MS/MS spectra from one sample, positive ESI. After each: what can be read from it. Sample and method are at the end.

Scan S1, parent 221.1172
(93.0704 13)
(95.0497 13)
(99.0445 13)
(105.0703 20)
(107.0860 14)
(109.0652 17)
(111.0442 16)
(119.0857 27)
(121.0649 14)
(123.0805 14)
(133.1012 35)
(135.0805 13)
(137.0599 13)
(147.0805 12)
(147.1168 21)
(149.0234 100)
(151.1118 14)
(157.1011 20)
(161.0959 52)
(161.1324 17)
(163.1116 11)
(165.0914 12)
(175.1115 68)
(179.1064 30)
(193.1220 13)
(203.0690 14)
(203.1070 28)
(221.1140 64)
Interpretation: Neutral losses: H2O to 203.1070, C2H2O to 179.1064, CH2O2 to 175.1115, C2H4O2 to 161.0959. Fragments with one fitting formula: 165.0914 C10H13O2+, 161.1324 C12H17+, 157.1011 C12H13+, 151.1118 C10H15O+, 147.1168 C11H15+, 135.0805 C9H11O+, 133.1012 C10H13+, 121.0649 C8H9O+, 119.0857 C9H11+, 111.0442 C6H7O2+, 109.0652 C7H9O+, 107.0860 C8H11+, 105.0703 C8H9+, 99.0445 C5H7O2+, 95.0497 C6H7O+, 93.0704 C7H9+. RT = 5.0 min

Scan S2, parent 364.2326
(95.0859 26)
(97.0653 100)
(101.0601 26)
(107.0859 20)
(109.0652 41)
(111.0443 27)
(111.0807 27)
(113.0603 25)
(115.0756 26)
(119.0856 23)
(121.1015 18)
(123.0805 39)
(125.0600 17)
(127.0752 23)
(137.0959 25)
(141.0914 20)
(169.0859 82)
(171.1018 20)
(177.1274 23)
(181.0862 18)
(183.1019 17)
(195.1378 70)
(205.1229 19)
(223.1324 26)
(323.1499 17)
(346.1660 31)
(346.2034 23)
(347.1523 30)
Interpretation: Best ion formula, uncertain: C17H34NO7+. RT = 4.5 min.
Peak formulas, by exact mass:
195.1378 C12H19O2+
183.1019 C10H15O3+
181.0862 C10H13O3+
177.1274 C12H17O+
171.1018 C9H15O3+
169.0859 C9H13O3+
141.0914 C8H13O2+
137.0959 C9H13O+
127.0752 C7H11O2+
125.0600 C7H9O2+
119.0856 C9H11+
115.0756 C6H11O2+
113.0603 C6H9O2+
111.0807 C7H11O+
111.0443 C6H7O2+
109.0652 C7H9O+
107.0859 C8H11+
101.0601 C5H9O2+
97.0653 C6H9O+
95.0859 C7H11+

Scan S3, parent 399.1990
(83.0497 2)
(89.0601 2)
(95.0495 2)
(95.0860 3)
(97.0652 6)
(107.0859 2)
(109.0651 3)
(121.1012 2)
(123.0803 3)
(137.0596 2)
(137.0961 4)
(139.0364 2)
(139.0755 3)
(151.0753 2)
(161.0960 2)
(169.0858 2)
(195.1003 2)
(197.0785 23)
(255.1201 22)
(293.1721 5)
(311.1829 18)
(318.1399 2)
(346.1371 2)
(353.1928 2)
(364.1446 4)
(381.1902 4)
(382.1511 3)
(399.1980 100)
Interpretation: Best ion formula, uncertain: C18H32NaO8+. RT = 5.0 min.
Peak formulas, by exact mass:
399.1980 precursor
381.1902 C18H30NaO7+ (H2O lost)
311.1829 C15H28NaO5+ (C3H4O3 lost)
293.1721 C15H26NaO4+
255.1201 C11H20NaO5+
197.0785 C8H14NaO4+
195.1003 C9H16NaO3+
169.0858 C9H13O3+
161.0960 C11H13O+
151.0753 C9H11O2+
139.0755 C8H11O2+
139.0364 C5H8NaO3+
137.0961 C9H13O+
137.0596 C8H9O2+
109.0651 C7H9O+
107.0859 C8H11+
97.0652 C6H9O+
95.0860 C7H11+
95.0495 C6H7O+
89.0601 C4H9O2+
83.0497 C5H7O+

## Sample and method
Source given for the study: environmental samples
Acquired on: Q Exactive
Preparation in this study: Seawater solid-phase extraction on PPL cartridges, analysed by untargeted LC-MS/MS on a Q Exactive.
Material: coastal sea water DOM
Extract: PPL solid-phase extraction
Dataset: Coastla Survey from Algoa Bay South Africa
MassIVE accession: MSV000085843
